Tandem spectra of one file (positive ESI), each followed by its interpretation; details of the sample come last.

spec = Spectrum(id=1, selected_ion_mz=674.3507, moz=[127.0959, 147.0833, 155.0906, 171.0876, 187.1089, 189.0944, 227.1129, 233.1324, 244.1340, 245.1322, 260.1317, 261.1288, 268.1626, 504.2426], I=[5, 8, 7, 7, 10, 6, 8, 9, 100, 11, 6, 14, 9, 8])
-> Ion C32H48N7O9+, likely [M+H]+ of C32H47N7O9; structure open. This scan alone may not settle the call. (p = 0.85). Elutes at 146 s.
Annotated peaks: 171.0876: C6H11N4O2+ | 187.1089: C8H15N2O3+ | 261.1288: C19H17O+ | 268.1626: C8H22N5O5+
Candidates for C32H47N7O9 [M+H]+, with the chance of each: CC(N)C(=O)NC(C(=O)N1CCCC1C(=O)NC(Cc1ccc(O)cc1)C(=O)N1CCCC1C(=O)NC(CCC(N)=O)C(=O)O)C(C)C, p=0.37 | other, p=0.63

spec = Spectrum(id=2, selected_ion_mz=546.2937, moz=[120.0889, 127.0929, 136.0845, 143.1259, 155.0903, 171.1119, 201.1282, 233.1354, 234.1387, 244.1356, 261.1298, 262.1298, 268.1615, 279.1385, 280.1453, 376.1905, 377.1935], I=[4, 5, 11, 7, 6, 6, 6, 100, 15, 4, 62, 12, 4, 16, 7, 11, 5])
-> Tentatively CC(N)C(=O)NC(C(=O)N1CCCC1C(=O)NC(Cc1ccc(O)cc1)C(=O)N1CCCC1C(=O)O)C(C)C or a related isomer (C27H39N5O7, [M+H]+). This scan alone may not settle the call. (p = 0.55). Elutes at 161 s.
Annotated peaks: 201.1282: C14H17O+ | 233.1354: C18H17+ | 244.1356: C15H18NO2+ | 261.1298: C19H17O+ | 268.1615: C8H22N5O5+
Candidates for C27H39N5O7 [M+H]+, with the chance of each: CC(N)C(=O)NC(C(=O)N1CCCC1C(=O)NC(Cc1ccc(O)cc1)C(=O)N1CCCC1C(=O)O)C(C)C, p=0.55 | other, p=0.45

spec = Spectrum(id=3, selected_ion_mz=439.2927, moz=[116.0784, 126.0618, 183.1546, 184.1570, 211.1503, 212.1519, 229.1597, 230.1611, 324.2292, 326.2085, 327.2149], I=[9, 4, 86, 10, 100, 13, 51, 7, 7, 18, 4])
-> Ion C22H39N4O5+, likely [M+H]+ of C22H38N4O5; structure open. This scan alone may not settle the call. (p = 0.74). Elutes at 190 s.
Annotated peaks: 211.1503: C16H19+ | 229.1597: C16H21O+ | 324.2292: C17H30N3O3+ | 326.2085: C16H28N3O4+

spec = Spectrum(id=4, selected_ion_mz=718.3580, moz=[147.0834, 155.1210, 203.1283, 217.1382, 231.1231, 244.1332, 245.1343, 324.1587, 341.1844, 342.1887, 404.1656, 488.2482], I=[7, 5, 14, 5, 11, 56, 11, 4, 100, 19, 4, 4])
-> Best ion formula, uncertain: C34H52N7O8S+. (p = 0.58). Elutes at 198 s.
Annotated peaks: 217.1382: C10H21N2OS+

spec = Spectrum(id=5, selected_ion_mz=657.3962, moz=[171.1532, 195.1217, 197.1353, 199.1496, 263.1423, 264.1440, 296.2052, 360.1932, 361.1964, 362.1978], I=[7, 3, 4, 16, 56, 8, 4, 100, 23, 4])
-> [M+H]+ of C34H52N6O7; probably CC(C)C(N)C(=O)NC(C(=O)NC(C(=O)N1CCCC1C(=O)N1CCCC1C(=O)NC(Cc1ccccc1)C(=O)O)C(C)C)C(C)C or a near isomer. (p = 0.71). Elutes at 220 s.
Annotated peaks: 199.1496: C15H19+
Candidates for C34H52N6O7 [M+H]+, with the chance of each: CC(C)C(N)C(=O)NC(C(=O)NC(C(=O)N1CCCC1C(=O)N1CCCC1C(=O)NC(Cc1ccccc1)C(=O)O)C(C)C)C(C)C, p=0.71 | other, p=0.29

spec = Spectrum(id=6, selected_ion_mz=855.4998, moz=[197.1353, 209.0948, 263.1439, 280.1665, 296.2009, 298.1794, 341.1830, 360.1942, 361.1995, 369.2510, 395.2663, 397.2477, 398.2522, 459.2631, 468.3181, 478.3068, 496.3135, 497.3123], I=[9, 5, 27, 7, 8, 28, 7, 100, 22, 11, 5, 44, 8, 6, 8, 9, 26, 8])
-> Ion C43H67N8O10+, likely [M+H]+ of C43H66N8O10; structure open. (p = 0.72). Elutes at 232 s.
Annotated peaks: 263.1439: C19H19O+ | 280.1665: C14H22N3O3+
Candidates for C43H66N8O10 [M+H]+, with the chance of each: CC(C)C(NC(=O)C(NC(=O)C1CCCN1C(=O)C(N)C(C)O)C(C)C)C(=O)NC(C(=O)N1CCCC1C(=O)N1CCCC1C(=O)NC(Cc1ccccc1)C(=O)O)C(C)C, p=0.16 | other, p=0.84

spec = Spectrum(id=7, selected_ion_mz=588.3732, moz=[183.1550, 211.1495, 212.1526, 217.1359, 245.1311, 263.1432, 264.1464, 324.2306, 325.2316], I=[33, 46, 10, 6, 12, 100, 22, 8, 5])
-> Tentatively CCC(C)C(NC(=O)C(NC(=O)C1CCCN1C(=O)C(N)Cc1ccccc1)C(C)CC)C(=O)NC(C(=O)O)C(C)C or a related isomer (C31H49N5O6, [M+H]+). (p = 0.52). Elutes at 245 s.
Annotated peaks: 211.1495: C16H19+ | 217.1359: C13H17N2O+
Candidates for C31H49N5O6 [M+H]+, with the chance of each: CCC(C)C(NC(=O)C(NC(=O)C1CCCN1C(=O)C(N)Cc1ccccc1)C(C)CC)C(=O)NC(C(=O)O)C(C)C, p=0.12 | other, p=0.88

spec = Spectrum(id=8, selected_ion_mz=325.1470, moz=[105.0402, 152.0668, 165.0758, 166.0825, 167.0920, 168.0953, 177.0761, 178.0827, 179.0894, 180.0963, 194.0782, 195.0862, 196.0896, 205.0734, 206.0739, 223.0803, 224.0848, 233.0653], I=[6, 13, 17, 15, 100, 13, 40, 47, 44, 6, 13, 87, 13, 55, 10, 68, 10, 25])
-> Best ion formula, uncertain: C20H21O4+. This scan alone may not settle the call. Much of the strong signal is not assigned to this ion. Elutes at 422 s.

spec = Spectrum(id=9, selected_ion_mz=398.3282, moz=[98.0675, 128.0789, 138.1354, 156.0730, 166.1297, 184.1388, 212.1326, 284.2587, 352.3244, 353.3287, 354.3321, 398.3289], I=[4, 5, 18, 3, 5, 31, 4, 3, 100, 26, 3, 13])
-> Best ion formula, uncertain: C23H44NO4+. (p = 0.73). Elutes at 434 s.
Annotated peaks: 352.3244: C22H42NO2+ | 398.3289: C23H44NO4+ (precursor)

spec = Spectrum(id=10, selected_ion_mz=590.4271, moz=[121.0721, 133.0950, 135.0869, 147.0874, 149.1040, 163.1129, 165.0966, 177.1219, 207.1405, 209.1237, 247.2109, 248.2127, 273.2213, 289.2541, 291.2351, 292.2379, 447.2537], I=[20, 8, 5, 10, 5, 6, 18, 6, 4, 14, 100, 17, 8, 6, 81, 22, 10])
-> Best ion formula, uncertain: C31H60NO9+. Elutes at 459 s.

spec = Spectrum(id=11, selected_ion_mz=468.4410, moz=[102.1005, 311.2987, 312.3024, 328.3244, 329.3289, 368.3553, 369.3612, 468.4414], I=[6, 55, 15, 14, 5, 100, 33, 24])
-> [M+H]+ of C29H57NO3; probably CCCCCCCCCCCCCCCCCC(=O)OCCN1C(C)(C)CC(O)CC1(C)C or a near isomer. Likely class: Fatty Acyls. (p = 0.70). Elutes at 525 s.
Annotated peaks: 311.2987: C20H39O2+ | 328.3244: C20H42NO2+ | 368.3553: C23H46NO2+ | 468.4414: C29H58NO3+ (precursor)
Candidates for C29H57NO3 [M+H]+, with the chance of each: CCCCCCCCCCCCCCCCCC(=O)OCCN1C(C)(C)CC(O)CC1(C)C, p=0.70 | other, p=0.30

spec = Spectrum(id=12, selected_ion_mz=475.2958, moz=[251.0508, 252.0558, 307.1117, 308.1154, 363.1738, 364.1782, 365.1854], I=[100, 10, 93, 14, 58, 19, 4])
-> The ion is C28H44O4P+. Likely class: Organic phosphoric acids and derivatives. (p = 1.00). Elutes at 548 s.
Annotated peaks: 307.1117: C16H20O4P+ | 363.1738: C20H28O4P+

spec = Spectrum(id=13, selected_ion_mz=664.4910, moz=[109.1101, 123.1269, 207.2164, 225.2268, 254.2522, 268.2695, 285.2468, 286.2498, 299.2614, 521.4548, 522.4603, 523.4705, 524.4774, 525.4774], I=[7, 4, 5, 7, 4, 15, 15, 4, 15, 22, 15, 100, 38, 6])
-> Best ion formula, uncertain: C35H71NO8P+. This scan alone may not settle the call. (p = 0.62). Elutes at 582 s.
Annotated peaks: 299.2614: C18H35O3+

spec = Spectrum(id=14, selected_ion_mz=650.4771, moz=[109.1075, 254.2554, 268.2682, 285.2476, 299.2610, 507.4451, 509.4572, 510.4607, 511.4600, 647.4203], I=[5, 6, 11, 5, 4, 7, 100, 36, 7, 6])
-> Ion C34H69NO8P+, likely [M+H]+ of C34H68NO8P; structure open. This scan alone may not settle the call. (p = 0.83). Elutes at 615 s.
Annotated peaks: 268.2682: C17H34NO+ | 507.4451: C32H59O4+ | 509.4572: C32H61O4+

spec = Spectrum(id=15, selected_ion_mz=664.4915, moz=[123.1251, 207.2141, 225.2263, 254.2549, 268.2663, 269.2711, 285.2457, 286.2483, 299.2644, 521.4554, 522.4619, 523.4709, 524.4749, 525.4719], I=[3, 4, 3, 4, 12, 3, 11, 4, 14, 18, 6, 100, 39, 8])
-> A weak lead: PE 30:0, C35H70NO8P, [M+H]+. This scan alone may not settle the call. (p = 0.69). Elutes at 623 s.
Annotated peaks: 268.2663: C17H34NO+ | 285.2457: C17H33O3+ | 522.4619: C29H65NO4P+ | 523.4709: C33H63O4+

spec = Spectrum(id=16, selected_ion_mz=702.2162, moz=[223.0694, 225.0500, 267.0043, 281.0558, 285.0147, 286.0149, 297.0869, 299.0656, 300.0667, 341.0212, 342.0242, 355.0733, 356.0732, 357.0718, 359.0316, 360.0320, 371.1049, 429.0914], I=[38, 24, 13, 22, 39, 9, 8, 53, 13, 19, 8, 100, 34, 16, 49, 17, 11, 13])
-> Likely siloxane background ion. This scan alone may not settle the call. (p = 0.92). Elutes at 645 s.

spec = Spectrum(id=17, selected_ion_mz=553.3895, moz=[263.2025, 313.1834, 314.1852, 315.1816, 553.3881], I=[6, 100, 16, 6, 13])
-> Ion C30H58NaO5S+, likely [M+Na]+ of C30H58O5S; structure open. (p = 0.71). Elutes at 685 s.
Candidates for C30H58O5S [M+Na]+, with the chance of each: Didodecyl 3,3'-sulphinylbispropionate, CCCCCCCCCCCCOC(=O)CC[S+]([O-])CCC(=O)OCCCCCCCCCCCC, p=0.37 | other, p=0.63

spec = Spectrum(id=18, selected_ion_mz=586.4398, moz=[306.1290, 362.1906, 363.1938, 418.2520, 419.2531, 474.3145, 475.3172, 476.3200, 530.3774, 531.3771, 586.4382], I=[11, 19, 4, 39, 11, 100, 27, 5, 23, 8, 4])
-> Ion C36H61NO3P+, likely [M+H]+ of C36H60NO3P; structure open. (p = 0.83). Elutes at 705 s.
Annotated peaks: 362.1906: C20H29NO3P+ | 418.2520: C24H37NO3P+ | 474.3145: C28H45NO3P+ | 530.3774: C32H53NO3P+ | 586.4382: C36H61NO3P+ (precursor)
Candidates for C36H60NO3P [M+H]+, with the chance of each: CCCCN(CCCC)P(=O)(Oc1ccc(C(C)(C)C)cc1C(C)(C)C)Oc1ccc(C(C)(C)C)cc1C(C)(C)C (in silico), p=0.11 | CC(C)(C)c1cc(C(C)(C)C)c(OP(N)(=O)Oc2c(C(C)(C)C)cc(C(C)(C)C)cc2C(C)(C)C)c(C(C)(C)C)c1 (in silico), p=0.03 | other, p=0.86

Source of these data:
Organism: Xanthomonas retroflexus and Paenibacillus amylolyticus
Instrument: microTOF LC
Preparation in this study: Agar plugs extracted with methanol, butanol and ethyl acetate, pooled, dried and redissolved in 20% methanol. Kinetex C18 column, water/acetonitrile with formic acid gradient, micrOTOF-Q II, positive ESI, data-dependent MS/MS.
Extract: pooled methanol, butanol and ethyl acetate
Treatment: co-culture interaction zone
Time: 24 h
Medium: 50% tryptic soy agar
Title: Two-Species interaction through pH stabilisation
MassIVE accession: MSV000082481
